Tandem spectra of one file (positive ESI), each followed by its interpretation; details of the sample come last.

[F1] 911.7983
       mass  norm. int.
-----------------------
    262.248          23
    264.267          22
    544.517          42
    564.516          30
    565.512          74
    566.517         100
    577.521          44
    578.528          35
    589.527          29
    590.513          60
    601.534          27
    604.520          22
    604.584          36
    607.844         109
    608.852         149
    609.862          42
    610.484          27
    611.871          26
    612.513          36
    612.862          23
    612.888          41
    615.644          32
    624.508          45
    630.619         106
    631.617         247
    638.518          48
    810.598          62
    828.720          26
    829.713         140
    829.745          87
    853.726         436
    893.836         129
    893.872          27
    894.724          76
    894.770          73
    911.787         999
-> Ion formula probably C57H108NaO6+. This ion alone may not settle the call. Eluted at 10.3 min.

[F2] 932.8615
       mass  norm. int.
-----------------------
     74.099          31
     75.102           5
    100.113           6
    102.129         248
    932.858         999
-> Ion formula probably C59H114NO6+. (p = 0.80). Eluted at 10.3 min.

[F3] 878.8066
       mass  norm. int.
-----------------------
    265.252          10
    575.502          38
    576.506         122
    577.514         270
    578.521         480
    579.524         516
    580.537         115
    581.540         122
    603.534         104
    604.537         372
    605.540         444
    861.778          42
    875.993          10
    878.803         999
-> Ion formula probably C55H106NO6+. The selected precursor is its M+2 isotope peak. Eluted at 10.6 min.

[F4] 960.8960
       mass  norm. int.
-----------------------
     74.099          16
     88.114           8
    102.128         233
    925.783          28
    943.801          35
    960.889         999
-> Ion formula probably C61H118NO6+. Class: Glycerolipids. (p = 0.83). Eluted at 10.6 min.

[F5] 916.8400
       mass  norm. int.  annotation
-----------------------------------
    264.267          51  C18H34N+
    573.483          11
    577.503          14
    601.514          34 C39H69O4+
    603.535         162 C39H71O4+
    605.545          28
    612.884          35
    613.894          14
    614.620          63 C42H80NO+
    615.535          57 C40H71O4+
    617.549         228 C40H73O4+
    619.565          70 C40H75O4+
    621.581          29 C40H77O4+
    634.648          24 C42H84NO2+
    643.564          37 C42H75O4+
    652.655           9
    821.470          16
    858.734          28
    898.889         465
    899.815          14
    916.828         999 C58H110NO6+ (precursor)
-> Composition C58H110NO6+; not identified further. (p = 0.98). Eluted at 10.8 min.

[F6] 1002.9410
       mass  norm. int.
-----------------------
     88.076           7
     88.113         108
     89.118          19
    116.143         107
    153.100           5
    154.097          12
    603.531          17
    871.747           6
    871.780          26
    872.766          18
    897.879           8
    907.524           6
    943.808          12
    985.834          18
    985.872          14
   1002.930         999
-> Low-mass fragments fit 116.143 C7H18N+, 88.113 C5H14N+, 88.076 C4H10NO+. Eluted at 10.8 min.

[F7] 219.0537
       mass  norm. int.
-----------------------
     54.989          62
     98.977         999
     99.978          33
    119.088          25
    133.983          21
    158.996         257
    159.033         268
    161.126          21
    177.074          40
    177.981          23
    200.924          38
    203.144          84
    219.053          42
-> Reads as metal adduct ion. (p = 0.60). Eluted at 11.3 min.

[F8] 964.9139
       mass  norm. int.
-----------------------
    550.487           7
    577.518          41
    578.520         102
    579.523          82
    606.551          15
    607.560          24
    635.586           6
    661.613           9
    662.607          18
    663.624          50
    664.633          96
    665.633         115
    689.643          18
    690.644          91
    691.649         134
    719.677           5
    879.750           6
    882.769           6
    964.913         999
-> Composition C61H120NO6+; not identified further. Class: Glycerolipids. The selected precursor is its M+2 isotope peak. (p = 0.90). Eluted at 11.5 min.

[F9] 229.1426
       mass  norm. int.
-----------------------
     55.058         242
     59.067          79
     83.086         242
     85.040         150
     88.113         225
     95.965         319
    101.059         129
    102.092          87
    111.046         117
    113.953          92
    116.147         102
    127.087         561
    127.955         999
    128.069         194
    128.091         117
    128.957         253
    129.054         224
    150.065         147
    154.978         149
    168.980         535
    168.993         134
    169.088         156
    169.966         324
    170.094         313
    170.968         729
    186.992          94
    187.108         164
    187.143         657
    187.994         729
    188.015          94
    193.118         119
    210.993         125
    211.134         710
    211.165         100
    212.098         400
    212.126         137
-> Low-mass fragments fit 88.113 C5H14N+, 83.086 C6H11+. Eluted at 11.6 min.

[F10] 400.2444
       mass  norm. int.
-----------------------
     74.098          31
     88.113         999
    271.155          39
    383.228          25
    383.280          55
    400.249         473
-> Low-mass fragments fit 88.113 C5H14N+. Ranked ion formulas (unconfirmed): C17H39NO7P+ (62% of fragment height); C19H34N3O6+ (62% of fragment height). Eluted at 11.9 min.

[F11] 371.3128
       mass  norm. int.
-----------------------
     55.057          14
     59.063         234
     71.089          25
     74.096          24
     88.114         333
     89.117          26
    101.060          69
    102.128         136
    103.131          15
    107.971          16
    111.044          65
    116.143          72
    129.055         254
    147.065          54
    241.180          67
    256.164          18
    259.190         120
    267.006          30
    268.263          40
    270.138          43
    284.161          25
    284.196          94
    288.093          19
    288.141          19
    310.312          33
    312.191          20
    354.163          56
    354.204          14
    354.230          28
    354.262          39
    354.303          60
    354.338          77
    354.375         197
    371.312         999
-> Low-mass fragments fit 116.143 C7H18N+, 102.128 C6H16N+, 74.096 C4H12N+. Eluted at 12.7 min.

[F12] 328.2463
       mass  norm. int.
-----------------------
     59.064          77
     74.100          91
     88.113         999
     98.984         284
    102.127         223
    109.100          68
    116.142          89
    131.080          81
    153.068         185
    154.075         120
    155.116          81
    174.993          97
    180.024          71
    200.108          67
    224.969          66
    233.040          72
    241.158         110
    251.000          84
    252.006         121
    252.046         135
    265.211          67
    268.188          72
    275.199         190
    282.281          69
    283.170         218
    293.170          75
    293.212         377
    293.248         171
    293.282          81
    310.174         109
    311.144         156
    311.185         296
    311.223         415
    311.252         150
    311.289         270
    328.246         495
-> Low-mass fragments fit 116.142 C7H18N+, 102.127 C6H16N+, 88.113 C5H14N+. Ranked ion formulas (unconfirmed): C18H34NO4+ (34% of fragment height). Eluted at 12.8 min.

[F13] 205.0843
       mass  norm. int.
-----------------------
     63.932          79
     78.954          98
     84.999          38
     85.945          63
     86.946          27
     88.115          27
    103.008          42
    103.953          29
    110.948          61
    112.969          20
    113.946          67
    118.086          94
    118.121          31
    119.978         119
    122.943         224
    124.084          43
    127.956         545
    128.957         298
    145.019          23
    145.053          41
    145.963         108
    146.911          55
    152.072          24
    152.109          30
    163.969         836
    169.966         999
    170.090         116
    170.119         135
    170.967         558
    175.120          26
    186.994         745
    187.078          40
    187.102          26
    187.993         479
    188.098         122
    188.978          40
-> Unknown. Eluted at 13.0 min.

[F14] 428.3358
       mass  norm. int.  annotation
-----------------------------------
     74.098          28
     88.113         999   C5H14N+
    100.113          24
    102.128         864   C6H16N+
    116.143         203   C7H18N+
    165.094          20
    185.119          21
    271.156          47
    327.087          28
    341.211          23
    393.372          44
    411.181          45
    411.223          25
    411.278          76
    411.310          25
    411.402          32
-> Ion formula probably C24H46NO5+. (p = 0.66). Eluted at 13.2 min.

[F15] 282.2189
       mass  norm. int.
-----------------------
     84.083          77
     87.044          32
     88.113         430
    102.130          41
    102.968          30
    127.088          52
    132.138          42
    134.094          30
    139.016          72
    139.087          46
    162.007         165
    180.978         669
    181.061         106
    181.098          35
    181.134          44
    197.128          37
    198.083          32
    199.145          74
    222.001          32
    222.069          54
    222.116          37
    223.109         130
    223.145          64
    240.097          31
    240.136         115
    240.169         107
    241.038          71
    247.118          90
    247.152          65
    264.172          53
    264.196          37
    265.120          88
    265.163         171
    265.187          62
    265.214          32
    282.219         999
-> Low-mass fragments fit 132.138 C7H18NO+, 127.088 C6H11N2O+, 88.113 C5H14N+. Eluted at 13.2 min.

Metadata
Organism or sample type: Homo sapiens
Study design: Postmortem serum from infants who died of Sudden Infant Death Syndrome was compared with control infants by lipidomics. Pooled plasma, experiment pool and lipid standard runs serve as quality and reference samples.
Material: postmortem serum
Method: positive mode
Clinical group: Sudden Infant Death Syndrome
Study: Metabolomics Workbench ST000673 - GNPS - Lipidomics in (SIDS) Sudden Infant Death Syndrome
Keywords: Metabolomics Workbench, ST000673, MS analysis
